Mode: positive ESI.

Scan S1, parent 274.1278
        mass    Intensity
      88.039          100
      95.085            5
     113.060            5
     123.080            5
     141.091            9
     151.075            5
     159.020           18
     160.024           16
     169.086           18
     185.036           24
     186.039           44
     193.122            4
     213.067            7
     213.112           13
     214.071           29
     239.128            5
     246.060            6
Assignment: Likely formula C12H19NO6 ([M+H]+, ion C12H20NO6+). Retention 2.4 min.

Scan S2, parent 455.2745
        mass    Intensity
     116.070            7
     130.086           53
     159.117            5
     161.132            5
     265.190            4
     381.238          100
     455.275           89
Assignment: Formula candidates: C23H39N2O7+, score 0.35. Fragments with one fitting formula: 161.132 C12H17+, 130.086 C6H12NO2+, 116.070 C5H10NO2+. Retention 2.6 min.

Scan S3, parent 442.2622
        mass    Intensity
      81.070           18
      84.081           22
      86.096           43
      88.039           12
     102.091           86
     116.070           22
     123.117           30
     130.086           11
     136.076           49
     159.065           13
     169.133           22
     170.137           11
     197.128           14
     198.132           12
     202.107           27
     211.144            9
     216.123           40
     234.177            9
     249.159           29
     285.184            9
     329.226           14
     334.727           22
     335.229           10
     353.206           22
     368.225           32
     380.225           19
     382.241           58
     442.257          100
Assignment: Best ion formula, uncertain: C22H37N2O7+. What was isolated is the M+1 isotope of that ion. Retention 2.5 min.

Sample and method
Organism: Homo sapiens
Acquired on: Q Exactive
Extract: methanol-water (1:1)
Method: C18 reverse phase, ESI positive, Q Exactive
Clinical group: no disease reported
Material: tooth powder
Project: phase2 1000 teeth
Repository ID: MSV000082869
